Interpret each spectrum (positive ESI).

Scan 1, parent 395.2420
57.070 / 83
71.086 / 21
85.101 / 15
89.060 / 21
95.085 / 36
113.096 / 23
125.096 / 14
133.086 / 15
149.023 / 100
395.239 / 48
Tentative composition C22H35O6+. This spectrum alone may not be enough to confirm it. Elutes at 6.2 min.
Assigned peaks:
- 57.070: C4H9+
- 71.086: C5H11+
- 85.101: C6H13+
- 95.085: C7H11+
- 113.096: C7H13O+
- 125.096: C8H13O+
- 149.023: C8H5O3+
- 395.239: C22H35O6+ precursor

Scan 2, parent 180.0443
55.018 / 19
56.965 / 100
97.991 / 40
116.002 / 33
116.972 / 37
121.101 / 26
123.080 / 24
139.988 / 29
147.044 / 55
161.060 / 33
By mass alone: 55.018 C3H3O+. Elutes at 6.2 min.

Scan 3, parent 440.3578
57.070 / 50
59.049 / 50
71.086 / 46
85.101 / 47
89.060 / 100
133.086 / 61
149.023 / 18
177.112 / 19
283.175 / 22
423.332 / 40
Tentatively CCCCCCCCCCOCCOCCOCCOCCOCCOCCO or a related isomer (C22H46O7, [M+NH4]+). Class: Organooxygen compounds. Elutes at 6.3 min.
Assigned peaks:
- 57.070: C4H9+
- 59.049: C3H7O+
- 71.086: C5H11+
- 85.101: C6H13+
- 89.060: C4H9O2+
- 133.086: C6H13O3+
- 177.112: C8H17O4+
- 283.175: C12H27O7+
- 423.332: C22H47O7+ (NH3 lost)
Ranked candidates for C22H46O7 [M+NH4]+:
- 0.13 CCCCCCCCCCOCCOCCOCCOCCOCCOCCO
- 0.07 CCCCCCCCOCC(C)OCC(C)OCCOCCOCCOCCO (in silico)
- 0.80 something else

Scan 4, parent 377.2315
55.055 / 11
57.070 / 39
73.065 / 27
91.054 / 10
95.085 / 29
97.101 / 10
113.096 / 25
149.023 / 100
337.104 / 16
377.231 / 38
Ranked ion formulas (unconfirmed): C22H33O5+, score 0.70. Under C22H33O5+: fragments: 149.023 C8H5O3+, 113.096 C7H13O+, 97.101 C7H13+, 95.085 C7H11+, 91.054 C7H7+, 73.065 C4H9O+, 57.070 C4H9+, 55.055 C4H7+. Elutes at 6.3 min.

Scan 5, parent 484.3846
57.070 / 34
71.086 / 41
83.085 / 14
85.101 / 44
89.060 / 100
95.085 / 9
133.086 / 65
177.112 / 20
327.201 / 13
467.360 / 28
Tentatively CCCCCCCCCCOCCOCCOCCOCCOCCOCCOCCO or a related isomer (C24H50O8, [M+NH4]+). Class: Organooxygen compounds. Elutes at 6.3 min.
Assigned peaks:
- 57.070: C4H9+
- 71.086: C5H11+
- 83.085: C6H11+
- 85.101: C6H13+
- 89.060: C4H9O2+
- 95.085: C7H11+
- 133.086: C6H13O3+
- 177.112: C8H17O4+
- 327.201: C14H31O8+
Ranked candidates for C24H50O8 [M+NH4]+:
- 0.65 CCCCCCCCCCOCCOCCOCCOCCOCCOCCOCCO
- 0.35 something else

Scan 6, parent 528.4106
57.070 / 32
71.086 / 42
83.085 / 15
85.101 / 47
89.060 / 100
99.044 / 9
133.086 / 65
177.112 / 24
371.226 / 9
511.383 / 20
Tentatively CCCCCCCCCCOCCOCCOCCOCCOCCOCCOCCOCCO or a related isomer (C26H54O9, [M+NH4]+). Class: Organooxygen compounds. Elutes at 6.3 min.
Assigned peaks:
- 57.070: C4H9+
- 71.086: C5H11+
- 83.085: C6H11+
- 85.101: C6H13+
- 89.060: C4H9O2+
- 99.044: C5H7O2+
- 133.086: C6H13O3+
- 177.112: C8H17O4+
- 371.226: C16H35O9+
- 511.383: C26H55O9+ (NH3 lost)
Ranked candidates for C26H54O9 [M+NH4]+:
- 0.69 CCCCCCCCCCOCCOCCOCCOCCOCCOCCOCCOCCO
- 0.31 something else

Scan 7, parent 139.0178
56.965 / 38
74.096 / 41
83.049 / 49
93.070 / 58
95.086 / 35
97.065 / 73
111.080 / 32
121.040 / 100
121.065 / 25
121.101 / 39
Unassigned. Elutes at 6.4 min.

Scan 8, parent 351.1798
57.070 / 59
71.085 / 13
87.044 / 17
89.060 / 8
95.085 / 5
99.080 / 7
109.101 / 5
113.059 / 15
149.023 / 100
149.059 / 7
Likely formula C19H26O6 ([M+H]+, ion C19H27O6+). Elutes at 6.4 min.
Assigned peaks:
- 57.070: C4H9+
- 71.085: C5H11+
- 87.044: C4H7O2+
- 89.060: C4H9O2+
- 95.085: C7H11+
- 99.080: C6H11O+
- 109.101: C8H13+
- 113.059: C6H9O2+
- 149.023: C8H5O3+
- 149.059: C9H9O2+

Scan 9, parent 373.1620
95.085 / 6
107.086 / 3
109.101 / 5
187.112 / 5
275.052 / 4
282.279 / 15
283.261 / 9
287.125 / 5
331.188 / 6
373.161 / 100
Tentative composition C19H26NaO6+. Elutes at 6.4 min.
Assigned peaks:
- 95.085: C7H11+
- 107.086: C8H11+
- 109.101: C8H13+
- 187.112: C13H15O+
- 275.052: C12H12NaO6+ (C7H14 lost)
- 287.125: C15H20NaO4+ (C4H6O2 lost)
- 373.161: C19H26NaO6+ precursor

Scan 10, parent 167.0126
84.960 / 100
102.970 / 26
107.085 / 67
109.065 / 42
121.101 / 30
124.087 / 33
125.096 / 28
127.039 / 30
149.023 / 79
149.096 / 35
Probably not a sample metabolite as such: calcium adduct ion, CaC5H7N2O2+. A better scan would help confirm this. Elutes at 6.4 min.

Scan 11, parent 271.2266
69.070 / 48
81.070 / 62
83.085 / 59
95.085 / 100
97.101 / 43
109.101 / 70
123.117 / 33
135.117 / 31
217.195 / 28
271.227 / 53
Likely formula C16H30O3 ([M+H]+, ion C16H31O3+). Elutes at 6.4 min.
Assigned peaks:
- 69.070: C5H9+
- 81.070: C6H9+
- 83.085: C6H11+
- 95.085: C7H11+
- 97.101: C7H13+
- 109.101: C8H13+
- 123.117: C9H15+
- 135.117: C10H15+
- 217.195: C16H25+ (3 H2O lost)
- 271.227: C16H31O3+ precursor

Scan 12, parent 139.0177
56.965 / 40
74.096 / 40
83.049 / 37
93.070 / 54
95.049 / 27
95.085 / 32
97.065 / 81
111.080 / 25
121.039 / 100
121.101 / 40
No confident match or formula. Elutes at 6.6 min.

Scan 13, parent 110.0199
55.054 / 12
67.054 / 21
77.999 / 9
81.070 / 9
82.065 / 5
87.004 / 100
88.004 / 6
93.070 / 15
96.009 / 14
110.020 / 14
No annotation. Elutes at 6.6 min.

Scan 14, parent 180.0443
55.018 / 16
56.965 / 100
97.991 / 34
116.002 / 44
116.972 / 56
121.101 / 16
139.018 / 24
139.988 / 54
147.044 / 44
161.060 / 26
By mass alone: 55.018 C3H3O+. Elutes at 6.6 min.

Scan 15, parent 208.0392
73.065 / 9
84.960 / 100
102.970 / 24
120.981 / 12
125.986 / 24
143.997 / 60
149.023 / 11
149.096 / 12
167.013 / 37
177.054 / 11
Probably not a sample metabolite as such: calcium adduct ion, CaC7H10N3O2+. A better scan would help confirm this. Elutes at 6.6 min.

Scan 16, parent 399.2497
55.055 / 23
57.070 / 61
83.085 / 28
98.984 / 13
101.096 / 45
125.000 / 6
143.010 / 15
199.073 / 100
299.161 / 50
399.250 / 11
[M+H]+ of C18H39O7P, probably Tri(butoxyethyl)phosphate, CCCCOCCOP(=O)(OCCOCCCC)OCCOCCCC. Class: Organic phosphoric acids and derivatives. Elutes at 6.8 min.
Assigned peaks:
- 55.055: C4H7+
- 57.070: C4H9+ (*CCCC)
- 83.085: C6H11+
- 98.984: H4O4P+
- 101.096: C6H13O+ (*CCOCCCC)
- 125.000: C2H6O4P+
- 143.010: C2H8O5P+
- 199.073: C6H16O5P+
- 299.161: C12H28O6P+ (*OP(=O)(OCCOCCCC)OCCOCCCC)
- 399.250: C18H40O7P+ precursor
Ranked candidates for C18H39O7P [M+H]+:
- 0.80 Tri(butoxyethyl)phosphate, CCCCOCCOP(=O)(OCCOCCCC)OCCOCCCC
- 0.20 something else

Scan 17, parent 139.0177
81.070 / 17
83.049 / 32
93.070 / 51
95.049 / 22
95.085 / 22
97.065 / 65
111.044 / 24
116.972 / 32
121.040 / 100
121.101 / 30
Not annotated. Elutes at 6.8 min.

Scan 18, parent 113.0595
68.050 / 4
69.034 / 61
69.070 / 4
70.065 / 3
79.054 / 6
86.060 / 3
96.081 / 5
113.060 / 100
Tentatively (Hydroxyethyl)methacrylate, C=C(C)C(=O)OCCO (C6H10O3, [M+H-H2O]+). Elutes at 6.8 min.
Assigned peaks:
- 69.034: C4H5O+ (C2H4O lost)
- 69.070: C5H9+ (CO2 lost)
- 113.060: C6H9O2+ precursor
Ranked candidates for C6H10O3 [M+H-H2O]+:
- 0.67 (Hydroxyethyl)methacrylate, C=C(C)C(=O)OCCO
- 0.33 something else

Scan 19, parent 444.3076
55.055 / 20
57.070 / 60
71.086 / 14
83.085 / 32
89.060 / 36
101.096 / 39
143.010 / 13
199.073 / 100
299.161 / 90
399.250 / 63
Likely formula C20H43O7P ([M+NH4]+, ion C20H47NO7P+). Elutes at 6.8 min.
Assigned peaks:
- 55.055: C4H7+
- 57.070: C4H9+
- 71.086: C5H11+
- 83.085: C6H11+
- 89.060: C4H9O2+
- 101.096: C6H13O+
- 143.010: C2H8O5P+
- 199.073: C6H16O5P+
- 299.161: C12H28O6P+
- 399.250: C18H40O7P+ (C2H7N lost)

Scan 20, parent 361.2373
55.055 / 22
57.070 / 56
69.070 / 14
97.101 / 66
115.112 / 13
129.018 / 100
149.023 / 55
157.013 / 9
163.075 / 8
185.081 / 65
Likely formula C22H32O4 ([M+H]+, ion C22H33O4+). Elutes at 7.0 min.
Assigned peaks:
- 55.055: C4H7+
- 57.070: C4H9+
- 69.070: C5H9+
- 97.101: C7H13+
- 115.112: C7H15O+
- 129.018: C5H5O4+
- 149.023: C8H5O3+
- 163.075: C10H11O2+
- 185.081: C9H13O4+

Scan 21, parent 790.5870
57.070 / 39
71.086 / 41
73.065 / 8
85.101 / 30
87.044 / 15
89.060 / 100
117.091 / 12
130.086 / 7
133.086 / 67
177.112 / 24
Likely formula C39H80O14 ([M+NH4]+, ion C39H84NO14+). Class: Organooxygen compounds. Elutes at 7.1 min.
Assigned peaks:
- 57.070: C4H9+
- 71.086: C5H11+
- 73.065: C4H9O+
- 85.101: C6H13+
- 87.044: C4H7O2+
- 89.060: C4H9O2+
- 117.091: C6H13O2+
- 133.086: C6H13O3+
- 177.112: C8H17O4+
Ranked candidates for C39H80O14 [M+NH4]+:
- 0.26 CCCCCCCCCCCCCOCCOCCOCCOCCOCCOCCOCCOCCOCCOCCOCCOCCOCCO
- 0.05 CC(C)CCCCCCCCCCOCCOCCOCCOCCOCCOCCOCCOCCOCCOCCOCCOCCOCCO
- 0.69 something else

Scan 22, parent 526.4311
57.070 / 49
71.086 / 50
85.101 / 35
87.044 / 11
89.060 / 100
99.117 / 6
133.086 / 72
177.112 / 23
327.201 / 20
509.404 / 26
Tentatively CCCCCCCCCCCCCOCCOCCOCCOCCOCCOCCOCCO or a related isomer (C27H56O8, [M+NH4]+). Class: Organooxygen compounds. Elutes at 7.2 min.
Assigned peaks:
- 57.070: C4H9+
- 71.086: C5H11+
- 85.101: C6H13+
- 87.044: C4H7O2+
- 99.117: C7H15+
- 327.201: C14H31O8+
- 509.404: C27H57O8+ (NH3 lost)
Ranked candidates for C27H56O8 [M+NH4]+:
- 0.68 CCCCCCCCCCCCCOCCOCCOCCOCCOCCOCCOCCO
- 0.04 CC(C)CCCCCCCCCCOCCOCCOCCOCCOCCOCCOCCO
- 0.28 something else

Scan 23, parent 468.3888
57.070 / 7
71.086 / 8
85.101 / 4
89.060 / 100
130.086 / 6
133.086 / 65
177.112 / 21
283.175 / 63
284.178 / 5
Likely formula C24H50O7 ([M+NH4]+, ion C24H54NO7+). Class: Organooxygen compounds. Elutes at 7.2 min.
Assigned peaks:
- 57.070: C4H9+
- 71.086: C5H11+
- 85.101: C6H13+
- 283.175: C12H27O7+
Ranked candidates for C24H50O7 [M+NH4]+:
- 0.38 Hexaethylene glycol monododecyl ether, CCCCCCCCCCCCOCCOCCOCCOCCOCCOCCO
- 0.05 CCCCCCCCCCC(C)OCCOCCOCCOCCOCCOCCO (in silico)
- 0.57 something else

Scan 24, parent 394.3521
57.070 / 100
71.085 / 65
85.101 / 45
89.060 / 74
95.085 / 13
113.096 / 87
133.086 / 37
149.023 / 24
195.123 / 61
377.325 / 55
Tentatively 2-[2-[2-(2-tridecoxyethoxy)ethoxy]ethoxy]ethanol, CCCCCCCCCCCCCOCCOCCOCCOCCO or a related isomer (C21H44O5, [M+NH4]+). Class: Organooxygen compounds. Elutes at 7.2 min.
Assigned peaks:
- 57.070: C4H9+
- 71.085: C5H11+
- 85.101: C6H13+
- 95.085: C7H11+
- 113.096: C7H13O+
- 195.123: C8H19O5+
- 377.325: C21H45O5+ (NH3 lost)
Ranked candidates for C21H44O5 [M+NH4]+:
- 0.23 2-[2-[2-(2-tridecoxyethoxy)ethoxy]ethoxy]ethanol, CCCCCCCCCCCCCOCCOCCOCCOCCO
- 0.06 2-[2-[2-[2-(11-methyldodecoxy)ethoxy]ethoxy]ethoxy]ethanol, CC(C)CCCCCCCCCCOCCOCCOCCOCCO
- 0.71 something else

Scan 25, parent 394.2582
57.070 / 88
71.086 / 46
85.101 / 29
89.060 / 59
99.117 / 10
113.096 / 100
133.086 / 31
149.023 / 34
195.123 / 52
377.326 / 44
Likely formula C22H32O5 ([M+NH4]+, ion C22H36NO5+). Elutes at 7.3 min.
Assigned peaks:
- 57.070: C4H9+
- 71.086: C5H11+
- 85.101: C6H13+
- 99.117: C7H15+
- 113.096: C7H13O+
- 149.023: C8H5O3+
- 195.123: C8H19O5+

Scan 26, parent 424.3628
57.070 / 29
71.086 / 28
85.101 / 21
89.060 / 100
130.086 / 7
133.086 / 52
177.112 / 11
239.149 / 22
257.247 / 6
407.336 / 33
Likely Laureth-5, CCCCCCCCCCCCOCCOCCOCCOCCOCCO or a close isomer (C22H46O6, [M+NH4]+). Class: Organooxygen compounds. Elutes at 7.3 min.
Assigned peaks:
- 57.070: C4H9+
- 71.086: C5H11+
- 85.101: C6H13+
- 239.149: C10H23O6+
- 407.336: C22H47O6+ (NH3 lost)
Ranked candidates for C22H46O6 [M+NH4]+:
- 0.80 Laureth-5, CCCCCCCCCCCCOCCOCCOCCOCCOCCO
- 0.20 something else

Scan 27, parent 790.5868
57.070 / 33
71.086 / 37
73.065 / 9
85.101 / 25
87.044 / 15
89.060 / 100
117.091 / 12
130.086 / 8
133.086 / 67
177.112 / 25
Likely formula C39H80O14 ([M+NH4]+, ion C39H84NO14+). Class: Organooxygen compounds. Elutes at 7.3 min.
Assigned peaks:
- 57.070: C4H9+
- 71.086: C5H11+
- 73.065: C4H9O+
- 85.101: C6H13+
- 87.044: C4H7O2+
- 89.060: C4H9O2+
- 117.091: C6H13O2+
- 133.086: C6H13O3+
- 177.112: C8H17O4+
Ranked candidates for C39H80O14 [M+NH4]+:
- 0.26 CCCCCCCCCCCCCOCCOCCOCCOCCOCCOCCOCCOCCOCCOCCOCCOCCOCCO
- 0.05 CC(C)CCCCCCCCCCOCCOCCOCCOCCOCCOCCOCCOCCOCCOCCOCCOCCOCCO
- 0.69 something else

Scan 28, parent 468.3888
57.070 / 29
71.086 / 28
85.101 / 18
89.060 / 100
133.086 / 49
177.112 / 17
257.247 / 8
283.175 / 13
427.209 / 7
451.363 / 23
Tentatively Hexaethylene glycol monododecyl ether, CCCCCCCCCCCCOCCOCCOCCOCCOCCOCCO or a related isomer (C24H50O7, [M+NH4]+). Class: Organooxygen compounds. Elutes at 7.4 min.
Assigned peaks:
- 57.070: C4H9+
- 71.086: C5H11+
- 85.101: C6H13+
- 257.247: C16H33O2+
- 283.175: C12H27O7+
- 451.363: C24H51O7+ (NH3 lost)
Ranked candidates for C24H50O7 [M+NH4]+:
- 0.56 Hexaethylene glycol monododecyl ether, CCCCCCCCCCCCOCCOCCOCCOCCOCCOCCO
- 0.44 something else

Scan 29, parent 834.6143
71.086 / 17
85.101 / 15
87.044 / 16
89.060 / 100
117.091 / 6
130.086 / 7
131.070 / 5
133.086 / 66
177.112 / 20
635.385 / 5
Tentatively CCCCCCCCCCCCCOCCOCCOCCOCCOCCOCCOCCOCCOCCOCCOCCOCCOCCOCCO or a related isomer (C41H84O15, [M+NH4]+). Class: Organooxygen compounds. Elutes at 7.4 min.
Assigned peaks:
- 71.086: C5H11+
- 85.101: C6H13+
- 87.044: C4H7O2+
- 89.060: C4H9O2+
- 117.091: C6H13O2+
- 131.070: C6H11O3+
- 133.086: C6H13O3+
- 177.112: C8H17O4+
- 635.385: C28H59O15+
Ranked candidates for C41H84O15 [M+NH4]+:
- 0.37 CCCCCCCCCCCCCOCCOCCOCCOCCOCCOCCOCCOCCOCCOCCOCCOCCOCCOCCO
- 0.05 CC(C)CCCCCCCCCCOCCOCCOCCOCCOCCOCCOCCOCCOCCOCCOCCOCCOCCOCCO
- 0.58 something else

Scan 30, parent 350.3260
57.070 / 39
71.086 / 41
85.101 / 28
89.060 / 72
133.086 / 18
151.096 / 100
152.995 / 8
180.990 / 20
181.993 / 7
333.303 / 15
Tentatively 2-[2-(2-tridecoxyethoxy)ethoxy]ethanol, CCCCCCCCCCCCCOCCOCCOCCO or a related isomer (C19H40O4, [M+NH4]+). Class: Organooxygen compounds. Elutes at 7.5 min.
Assigned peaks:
- 57.070: C4H9+
- 71.086: C5H11+
- 85.101: C6H13+
- 151.096: C6H15O4+
Ranked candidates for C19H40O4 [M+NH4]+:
- 0.57 2-[2-(2-tridecoxyethoxy)ethoxy]ethanol, CCCCCCCCCCCCCOCCOCCOCCO
- 0.07 2-[2-[2-(11-methyldodecoxy)ethoxy]ethoxy]ethanol, CC(C)CCCCCCCCCCOCCOCCOCCO
- 0.36 something else

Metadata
Source given for the study: built environment
Acquired on: Q Exactive
Preparation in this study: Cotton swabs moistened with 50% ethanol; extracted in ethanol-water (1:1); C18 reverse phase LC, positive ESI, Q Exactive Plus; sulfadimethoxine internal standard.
Material: cloth surface swab
Method: C18 positive ESI Q Exactive Plus
Extract: 50% ethanol
Surface location: floor_by_exit
Setting: research building
Study: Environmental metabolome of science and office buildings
